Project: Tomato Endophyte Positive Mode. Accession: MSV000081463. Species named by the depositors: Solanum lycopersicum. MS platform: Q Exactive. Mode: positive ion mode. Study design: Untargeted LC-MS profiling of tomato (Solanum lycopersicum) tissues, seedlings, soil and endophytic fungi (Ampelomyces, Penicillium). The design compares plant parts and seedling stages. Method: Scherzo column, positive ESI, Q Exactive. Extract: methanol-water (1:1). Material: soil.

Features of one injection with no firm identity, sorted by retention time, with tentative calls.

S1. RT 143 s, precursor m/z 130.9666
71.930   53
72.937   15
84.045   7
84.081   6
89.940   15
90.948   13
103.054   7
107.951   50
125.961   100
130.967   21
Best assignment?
Reads as inorganic or metal-containing ion.

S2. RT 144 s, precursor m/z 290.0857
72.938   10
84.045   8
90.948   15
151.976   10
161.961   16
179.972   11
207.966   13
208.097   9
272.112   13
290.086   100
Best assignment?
Fragments with one fitting formula: 84.045 C4H6NO+. Formula: undetermined. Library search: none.

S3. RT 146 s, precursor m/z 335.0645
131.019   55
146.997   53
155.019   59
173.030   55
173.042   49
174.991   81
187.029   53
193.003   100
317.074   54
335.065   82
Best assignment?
Reads as metal adduct ion. This scan alone may not settle the call.

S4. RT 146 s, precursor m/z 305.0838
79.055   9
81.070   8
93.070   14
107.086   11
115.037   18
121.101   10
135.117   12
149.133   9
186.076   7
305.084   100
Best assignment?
Likely formula C10H18O9 ([M+Na]+, ion C10H18NaO9+). This scan alone may not settle the call.
Fragment ions: 79.055 = C6H7+ | 81.070 = C6H9+ | 93.070 = C7H9+ | 107.086 = C8H11+ | 115.037 = C3H8NaO3+ | 305.084 = C10H18NaO9+ precursor

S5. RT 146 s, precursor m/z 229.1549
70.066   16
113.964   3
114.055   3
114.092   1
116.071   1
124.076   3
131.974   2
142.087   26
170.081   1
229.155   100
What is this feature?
Tentatively Tmap, CC(C(=O)N1CCCC1C(=O)[O-])[N+](C)(C)C (C11H21N2O3, [M]+). Likely class: Carboxylic acids and derivatives.
Fragment ions: 70.066 = C4H8N+ | 114.055 = C5H8NO2+ | 114.092 = C6H12NO+ | 116.071 = C5H10NO2+ | 124.076 = C7H10NO+ | 142.087 = C7H12NO2+ (C4H9NO lost) | 170.081 = C8H12NO3+ (C3H9N lost) | 229.155 = C11H21N2O3+ precursor
Structure candidates for C11H20N2O3 [M]+, most likely first: Tmap, CC(C(=O)N1CCCC1C(=O)[O-])[N+](C)(C)C, p=68% | not listed, p=32%

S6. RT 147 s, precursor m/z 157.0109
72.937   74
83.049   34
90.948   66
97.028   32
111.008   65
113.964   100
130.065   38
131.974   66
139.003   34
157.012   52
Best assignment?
Ion formula probably C4H6NaO5+. This scan alone may not settle the call. Some main peaks are unassigned, so the spectrum may be mixed.

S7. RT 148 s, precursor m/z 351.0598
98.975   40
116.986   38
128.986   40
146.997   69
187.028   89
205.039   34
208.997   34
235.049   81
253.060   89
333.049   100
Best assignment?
Neutral losses: H2O to 333.049. Tentative formulas, best first: C9H21O10P2+ (92% of fragment height). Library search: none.

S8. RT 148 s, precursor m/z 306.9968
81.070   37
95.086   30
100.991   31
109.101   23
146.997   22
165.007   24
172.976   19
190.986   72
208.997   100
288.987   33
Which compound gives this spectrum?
Reads as calcium adduct ion (CaC8H11O10+).

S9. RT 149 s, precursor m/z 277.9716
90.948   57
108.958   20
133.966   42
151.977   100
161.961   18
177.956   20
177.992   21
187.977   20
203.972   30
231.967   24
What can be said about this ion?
Reads as inorganic or metal-containing ion.

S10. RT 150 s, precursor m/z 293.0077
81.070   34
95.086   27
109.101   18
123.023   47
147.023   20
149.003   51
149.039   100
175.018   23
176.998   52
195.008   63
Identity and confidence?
Fragments with one fitting formula: 81.070 C6H9+. Tentative formulas, best first: C8H11N2O6P2+ (82% of fragment height). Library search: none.

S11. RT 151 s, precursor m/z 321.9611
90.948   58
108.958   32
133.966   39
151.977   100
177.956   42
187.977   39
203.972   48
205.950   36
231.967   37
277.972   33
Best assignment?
Reads as inorganic or metal-containing ion.

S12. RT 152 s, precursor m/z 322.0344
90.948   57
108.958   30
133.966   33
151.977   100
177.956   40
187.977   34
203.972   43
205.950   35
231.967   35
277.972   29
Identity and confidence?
Reads as inorganic or metal-containing ion.

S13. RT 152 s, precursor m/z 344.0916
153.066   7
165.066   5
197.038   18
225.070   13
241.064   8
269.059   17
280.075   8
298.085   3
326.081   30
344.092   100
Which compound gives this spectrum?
Likely formula C13H17N3O6S ([M+H]+, ion C13H18N3O6S+).
Fragment ions: 153.066 = C7H9N2O2+ | 165.066 = C8H9N2O2+ | 197.038 = C8H9N2O2S+ | 225.070 = C10H13N2O2S+ | 241.064 = C10H13N2O3S+ | 269.059 = C11H13N2O4S+ (C2H5NO2 lost) | 280.075 = C12H14N3O3S+ (CH2O2 + H2O lost) | 298.085 = C12H16N3O4S+ (CH2O2 lost) | 326.081 = C13H16N3O5S+ (H2O lost) | 344.092 = C13H18N3O6S+ precursor

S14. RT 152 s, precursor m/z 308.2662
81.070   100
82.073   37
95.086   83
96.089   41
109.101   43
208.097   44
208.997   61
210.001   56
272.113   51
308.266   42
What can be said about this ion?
Ion formula probably C20H35O2+. What was isolated is the M+1 isotope of that ion.

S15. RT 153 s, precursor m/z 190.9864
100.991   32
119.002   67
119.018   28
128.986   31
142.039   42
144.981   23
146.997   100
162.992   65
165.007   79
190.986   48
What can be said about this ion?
Reads as calcium adduct ion (CaC4H7O6+).

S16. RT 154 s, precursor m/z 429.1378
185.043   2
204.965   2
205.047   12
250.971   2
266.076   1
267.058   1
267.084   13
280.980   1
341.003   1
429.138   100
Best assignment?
[M+Na]+ of C17H26O11; a weak lead is COc1cc(C(O)C(O)CO)cc(OC)c1OC1OC(CO)C(O)C(O)C1O or something close to it.
Fragment ions: 185.043 = C6H10NaO5+ | 205.047 = C9H10NaO4+ | 267.084 = C11H16NaO6+ | 429.138 = C17H26NaO11+ precursor
Structure candidates for C17H26O11 [M+Na]+, most likely first: COc1cc(C(O)C(O)CO)cc(OC)c1OC1OC(CO)C(O)C(O)C1O, p=66% | not listed, p=34%

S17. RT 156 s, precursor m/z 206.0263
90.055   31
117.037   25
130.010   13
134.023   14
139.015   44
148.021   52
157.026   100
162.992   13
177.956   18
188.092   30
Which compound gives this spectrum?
Formula: undetermined. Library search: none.

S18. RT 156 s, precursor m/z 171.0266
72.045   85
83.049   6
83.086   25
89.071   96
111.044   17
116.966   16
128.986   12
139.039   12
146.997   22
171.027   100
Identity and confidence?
Ion formula probably C5H8NaO5+. Another ion of the same compound would help confirm this. Some main peaks are unassigned, so the spectrum may be mixed.

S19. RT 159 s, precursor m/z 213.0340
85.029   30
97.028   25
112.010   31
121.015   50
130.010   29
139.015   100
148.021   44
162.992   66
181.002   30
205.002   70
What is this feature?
Fragments with one fitting formula: 97.028 C5H5O2+, 85.029 C4H5O2+. Formula: undetermined. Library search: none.

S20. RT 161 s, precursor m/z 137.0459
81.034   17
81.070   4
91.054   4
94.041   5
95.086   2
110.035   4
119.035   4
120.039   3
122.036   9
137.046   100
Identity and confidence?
Likely formula C5H4N4O ([M+H]+, ion C5H5N4O+).

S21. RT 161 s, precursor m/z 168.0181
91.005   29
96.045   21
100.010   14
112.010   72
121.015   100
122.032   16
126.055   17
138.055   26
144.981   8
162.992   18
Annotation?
Formula: undetermined. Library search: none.

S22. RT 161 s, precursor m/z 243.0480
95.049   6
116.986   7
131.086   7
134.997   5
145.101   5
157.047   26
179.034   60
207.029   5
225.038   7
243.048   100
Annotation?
Ion formula probably C8H12NaO7+.

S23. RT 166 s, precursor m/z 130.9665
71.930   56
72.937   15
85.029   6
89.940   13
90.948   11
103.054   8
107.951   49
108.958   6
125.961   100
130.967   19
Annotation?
Reads as inorganic or metal-containing ion.

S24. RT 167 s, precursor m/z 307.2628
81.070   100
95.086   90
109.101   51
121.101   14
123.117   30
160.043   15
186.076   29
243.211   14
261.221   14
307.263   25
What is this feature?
Likely formula C20H34O2 ([M+H]+, ion C20H35O2+). Likely class: Fatty Acyls.
Fragment ions: 81.070 = C6H9+ | 95.086 = C7H11+ | 109.101 = C8H13+ | 121.101 = C9H13+ | 123.117 = C9H15+ | 243.211 = C18H27+ (C2H8O2 lost) | 261.221 = C18H29O+ (C2H6O lost) | 307.263 = C20H35O2+ precursor

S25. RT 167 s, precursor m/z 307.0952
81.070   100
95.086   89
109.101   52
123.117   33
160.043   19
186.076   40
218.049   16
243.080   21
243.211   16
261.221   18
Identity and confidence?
Neutral losses: CH2O2 + H2O to 243.080. Fragments with one fitting formula: 123.117 C9H15+, 109.101 C8H13+, 95.086 C7H11+, 81.070 C6H9+. Tentative formulas, best first: C11H19N2O6S+ (91% of fragment height). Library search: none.

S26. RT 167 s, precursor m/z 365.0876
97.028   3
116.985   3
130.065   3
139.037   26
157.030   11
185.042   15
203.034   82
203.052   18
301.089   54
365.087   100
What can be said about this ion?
Likely formula C12H22O9S ([M+Na]+, ion C12H22NaO9S+). Likely class: Fatty Acyls.
Fragment ions: 139.037 = C5H8NaO3+ | 203.052 = C6H12NaO6+ | 301.089 = C11H18NaO8+ (CH4OS lost) | 365.087 = C12H22NaO9S+ precursor
Structure candidates for C12H22O9S [M+Na]+, most likely first: C[S+]([O-])CCCC(OC1OC(CO)C(O)C(O)C1O)C(=O)O (in silico), p=11% | not listed, p=89%

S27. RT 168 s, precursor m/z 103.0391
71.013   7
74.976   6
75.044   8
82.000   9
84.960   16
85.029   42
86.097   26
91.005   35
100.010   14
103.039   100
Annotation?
Neutral losses: H2O to 85.029, CO to 75.044, CH4O to 71.013. Fragments with one fitting formula: 85.029 C4H5O2+, 75.044 C3H7O2+, 71.013 C3H3O2+. Formula: undetermined. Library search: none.

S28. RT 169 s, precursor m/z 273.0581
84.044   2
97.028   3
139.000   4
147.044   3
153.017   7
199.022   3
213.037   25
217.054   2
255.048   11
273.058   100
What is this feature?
Likely formula C9H14O8 ([M+Na]+, ion C9H14NaO8+).
Fragment ions: 97.028 = C5H5O2+ | 139.000 = C4H4NaO4+ | 147.044 = C9H7O2+ | 153.017 = C5H6NaO4+ | 199.022 = C6H8NaO6+ (C3H6O2 lost) | 213.037 = C7H10NaO6+ (C2H4O2 lost) | 255.048 = C9H12NaO7+ (H2O lost) | 273.058 = C9H14NaO8+ precursor

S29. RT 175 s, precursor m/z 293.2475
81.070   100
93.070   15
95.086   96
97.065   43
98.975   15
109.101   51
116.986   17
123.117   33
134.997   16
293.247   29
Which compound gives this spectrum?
Tentatively the lipid FA 18:3 methyl ester (C19H32O2, [M+H]+).
Fragment ions: 81.070 = C6H9+ | 93.070 = C7H9+ | 95.086 = C7H11+ | 97.065 = C6H9O+ | 109.101 = C8H13+ | 123.117 = C9H15+ | 293.247 = C19H33O2+ precursor

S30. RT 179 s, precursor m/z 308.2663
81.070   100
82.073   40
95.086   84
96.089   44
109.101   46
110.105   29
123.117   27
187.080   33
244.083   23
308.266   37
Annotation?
Ion formula probably C20H35O2+. What was isolated is the M+1 isotope of that ion.

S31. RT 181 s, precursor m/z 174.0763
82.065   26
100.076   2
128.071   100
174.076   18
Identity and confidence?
Likely formula C7H11NO4 ([M+H]+, ion C7H12NO4+). Likely class: Carboxylic acids and derivatives.
Fragment ions: 82.065 = C5H8N+ (C2H4O4 lost) | 128.071 = C6H10NO2+ (CH2O2 lost) | 174.076 = C7H12NO4+ precursor

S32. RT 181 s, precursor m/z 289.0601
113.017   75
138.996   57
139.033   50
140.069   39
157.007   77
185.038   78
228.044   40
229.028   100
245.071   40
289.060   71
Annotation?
Likely formula C9H12N4O5S ([M+H]+, ion C9H13N4O5S+).
Fragment ions: 113.017 = C4H5N2S+ | 138.996 = C5H3N2OS+ | 139.033 = C6H7N2S+ | 140.069 = C5H8N4O+• | 157.007 = C5H5N2O2S+ | 185.038 = C7H9N2O2S+ | 228.044 = C8H10N3O3S+ (CH3NO2 lost) | 229.028 = C8H9N2O4S+ (CH4N2O lost) | 245.071 = C8H13N4O3S+ (CO2 lost) | 289.060 = C9H13N4O5S+ precursor

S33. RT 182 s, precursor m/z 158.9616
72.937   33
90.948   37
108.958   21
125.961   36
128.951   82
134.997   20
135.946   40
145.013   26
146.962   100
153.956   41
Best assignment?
Reads as inorganic or metal-containing ion.

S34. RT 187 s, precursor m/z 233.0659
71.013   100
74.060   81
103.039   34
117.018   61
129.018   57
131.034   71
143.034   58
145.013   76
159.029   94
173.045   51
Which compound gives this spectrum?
Neutral losses: C2H4O2 to 173.045, C6H10O5 to 71.013. Fragments with one fitting formula: 103.039 C4H7O3+, 74.060 C3H8NO+, 71.013 C3H3O2+. Formula: undetermined. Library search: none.
